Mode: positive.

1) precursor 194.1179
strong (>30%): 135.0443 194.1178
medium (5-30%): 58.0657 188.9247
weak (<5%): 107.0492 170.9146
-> Small ions: 107.0492 C7H7O+, 58.0657 C3H8N+. RT 2 s.

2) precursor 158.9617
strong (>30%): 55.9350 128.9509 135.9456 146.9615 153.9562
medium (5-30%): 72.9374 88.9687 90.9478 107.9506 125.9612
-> Likely inorganic or metal-containing ion. RT 3 s.

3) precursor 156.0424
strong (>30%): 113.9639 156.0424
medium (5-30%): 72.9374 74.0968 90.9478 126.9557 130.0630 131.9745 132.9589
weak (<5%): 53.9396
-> Likely inorganic or metal-containing ion. This scan alone may not settle the call. RT 3 s.

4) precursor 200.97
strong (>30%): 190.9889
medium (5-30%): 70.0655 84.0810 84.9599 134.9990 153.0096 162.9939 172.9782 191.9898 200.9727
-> Unknown. RT 13 s.

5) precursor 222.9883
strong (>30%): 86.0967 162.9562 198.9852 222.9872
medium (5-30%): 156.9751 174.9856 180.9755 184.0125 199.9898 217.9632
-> No confident match or formula. RT 15 s.

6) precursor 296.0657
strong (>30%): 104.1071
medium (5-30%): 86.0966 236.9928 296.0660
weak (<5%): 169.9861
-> Small ions: 104.1071 C5H14NO+, 86.0966 C5H12N+. RT 15 s.

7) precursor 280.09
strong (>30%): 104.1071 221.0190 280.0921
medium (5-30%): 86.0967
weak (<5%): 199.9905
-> Small ions: 86.0967 C5H12N+. RT 15 s.

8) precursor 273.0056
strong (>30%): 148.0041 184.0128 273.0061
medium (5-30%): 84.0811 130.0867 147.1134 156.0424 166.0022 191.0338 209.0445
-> Unknown. RT 15 s.

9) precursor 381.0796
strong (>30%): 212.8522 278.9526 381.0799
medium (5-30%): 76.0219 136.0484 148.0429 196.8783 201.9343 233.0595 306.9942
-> Not annotated. RT 16 s.

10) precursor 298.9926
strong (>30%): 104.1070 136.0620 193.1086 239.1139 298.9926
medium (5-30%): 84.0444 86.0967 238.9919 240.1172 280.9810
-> Small ions: 86.0967 C5H12N+, 84.0444 C4H6NO+. RT 16 s.

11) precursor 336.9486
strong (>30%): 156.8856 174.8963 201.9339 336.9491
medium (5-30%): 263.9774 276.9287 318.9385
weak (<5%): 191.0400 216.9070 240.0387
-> Likely inorganic or metal-containing ion. RT 16 s.

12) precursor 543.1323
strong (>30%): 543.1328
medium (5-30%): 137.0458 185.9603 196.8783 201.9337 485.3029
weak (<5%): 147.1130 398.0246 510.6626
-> Small ions: 147.1130 C6H15N2O2+, 137.0458 C5H5N4O+. RT 16 s.

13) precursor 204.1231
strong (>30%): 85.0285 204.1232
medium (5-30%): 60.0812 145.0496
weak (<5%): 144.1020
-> Small ions: 85.0285 C4H5O2+, 60.0812 C3H10N+. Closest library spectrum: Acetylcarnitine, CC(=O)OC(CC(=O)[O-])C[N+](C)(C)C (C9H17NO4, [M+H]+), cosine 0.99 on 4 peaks; too weak to name it. RT 17 s.

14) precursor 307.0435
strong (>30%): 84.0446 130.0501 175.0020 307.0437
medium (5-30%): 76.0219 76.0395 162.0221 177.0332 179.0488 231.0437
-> Small ions: 130.0501 C5H8NO3+, 84.0446 C4H6NO+, 76.0395 C2H6NO2+. RT 17 s.

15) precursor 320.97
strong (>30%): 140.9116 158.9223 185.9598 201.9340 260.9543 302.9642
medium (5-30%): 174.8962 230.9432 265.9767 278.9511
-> Likely inorganic or metal-containing ion. RT 17 s.

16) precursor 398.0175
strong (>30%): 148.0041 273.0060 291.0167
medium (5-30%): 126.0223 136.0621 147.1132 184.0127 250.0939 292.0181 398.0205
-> Small ions: 147.1132 C6H15N2O2+, 136.0621 C5H6N5+. RT 17 s.

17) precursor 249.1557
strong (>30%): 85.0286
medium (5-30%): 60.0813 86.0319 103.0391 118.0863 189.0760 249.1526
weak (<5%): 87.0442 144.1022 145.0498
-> Small ions: 118.0863 C5H12NO2+, 85.0286 C4H5O2+, 60.0813 C3H10N+. RT 18 s.

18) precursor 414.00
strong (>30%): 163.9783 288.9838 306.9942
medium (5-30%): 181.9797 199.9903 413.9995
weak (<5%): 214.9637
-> No confident match or formula. RT 18 s.

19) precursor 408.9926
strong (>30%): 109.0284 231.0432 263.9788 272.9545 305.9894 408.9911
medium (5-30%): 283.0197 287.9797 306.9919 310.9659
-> Small ions: 109.0284 C6H5O2+. RT 19 s.

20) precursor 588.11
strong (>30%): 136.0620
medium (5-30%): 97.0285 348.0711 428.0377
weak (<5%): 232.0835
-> Small ions: 136.0620 C5H6N5+, 97.0285 C5H5O2+. RT 19 s.

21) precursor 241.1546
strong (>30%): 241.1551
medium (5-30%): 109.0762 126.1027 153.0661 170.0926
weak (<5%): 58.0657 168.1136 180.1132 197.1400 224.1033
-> Small ions: 170.0926 C7H12N3O2+, 153.0661 C7H9N2O2+, 109.0762 C6H9N2+, 58.0657 C3H8N+. RT 21 s.

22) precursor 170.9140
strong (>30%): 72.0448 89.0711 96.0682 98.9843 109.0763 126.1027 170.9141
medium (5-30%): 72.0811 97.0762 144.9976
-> No confident match or formula. RT 24 s.

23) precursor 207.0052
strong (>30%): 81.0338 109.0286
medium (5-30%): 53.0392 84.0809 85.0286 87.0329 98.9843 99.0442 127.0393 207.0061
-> Small ions: 127.0393 C6H7O3+, 109.0286 C6H5O2+, 99.0442 C5H7O2+, 85.0286 C4H5O2+, 81.0338 C5H5O+, 53.0392 C4H5+. RT 24 s.

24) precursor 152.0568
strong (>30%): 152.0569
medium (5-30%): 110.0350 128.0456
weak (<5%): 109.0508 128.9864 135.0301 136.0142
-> Small ions: 135.0301 C5H3N4O+, 110.0350 C4H4N3O+, 109.0508 C4H5N4+. RT 25 s.

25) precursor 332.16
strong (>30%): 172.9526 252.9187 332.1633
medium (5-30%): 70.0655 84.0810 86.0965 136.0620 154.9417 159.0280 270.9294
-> Small ions: 136.0620 C5H6N5+, 86.0965 C5H12N+, 84.0810 C5H10N+, 70.0655 C4H8N+. RT 26 s.

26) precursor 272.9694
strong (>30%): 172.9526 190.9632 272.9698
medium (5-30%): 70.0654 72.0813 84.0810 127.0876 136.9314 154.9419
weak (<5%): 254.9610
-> Likely inorganic or metal-containing ion. RT 26 s.

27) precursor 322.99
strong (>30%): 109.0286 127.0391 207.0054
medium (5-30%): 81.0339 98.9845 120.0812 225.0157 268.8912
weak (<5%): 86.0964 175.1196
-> Small ions: 120.0812 C8H10N+, 109.0286 C6H5O2+, 81.0339 C5H5O+. RT 27 s.

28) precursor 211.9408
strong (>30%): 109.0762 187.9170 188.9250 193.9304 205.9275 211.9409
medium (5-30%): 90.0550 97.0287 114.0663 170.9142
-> Likely inorganic or metal-containing ion. RT 27 s.

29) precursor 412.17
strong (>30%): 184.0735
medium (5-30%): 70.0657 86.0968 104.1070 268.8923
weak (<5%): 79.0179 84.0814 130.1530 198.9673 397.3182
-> Small ions: 104.1070 C5H14NO+, 86.0968 C5H12N+, 70.0657 C4H8N+. RT 28 s.

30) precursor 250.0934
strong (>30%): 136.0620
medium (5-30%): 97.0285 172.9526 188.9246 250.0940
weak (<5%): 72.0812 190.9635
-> Small ions: 136.0620 C5H6N5+, 97.0285 C5H5O2+. RT 28 s.

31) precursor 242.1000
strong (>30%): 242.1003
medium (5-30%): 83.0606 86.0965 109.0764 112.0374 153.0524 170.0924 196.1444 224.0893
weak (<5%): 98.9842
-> Small ions: 170.0924 C7H12N3O2+, 109.0764 C6H9N2+, 86.0965 C5H12N+, 83.0606 C4H7N2+. RT 31 s.

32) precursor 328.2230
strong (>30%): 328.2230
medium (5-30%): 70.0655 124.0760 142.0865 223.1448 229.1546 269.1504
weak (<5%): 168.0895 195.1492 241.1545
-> Small ions: 142.0865 C7H12NO2+, 124.0760 C7H10NO+, 70.0655 C4H8N+. RT 31 s.

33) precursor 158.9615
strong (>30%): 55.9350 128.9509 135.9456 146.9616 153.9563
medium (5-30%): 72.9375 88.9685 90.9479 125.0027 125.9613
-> Likely inorganic or metal-containing ion. RT 33 s.

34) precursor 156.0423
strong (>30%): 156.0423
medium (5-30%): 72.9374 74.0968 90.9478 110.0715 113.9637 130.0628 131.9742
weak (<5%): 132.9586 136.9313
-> Likely inorganic or metal-containing ion. This scan alone may not settle the call. RT 36 s.

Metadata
Sample origin: Mus musculus
MS platform: Q Exactive
Preparation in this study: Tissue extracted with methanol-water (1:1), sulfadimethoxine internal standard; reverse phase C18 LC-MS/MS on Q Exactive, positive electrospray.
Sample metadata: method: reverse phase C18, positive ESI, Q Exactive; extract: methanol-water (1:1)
Data set: ABX 3D Mouse Plates 1-16
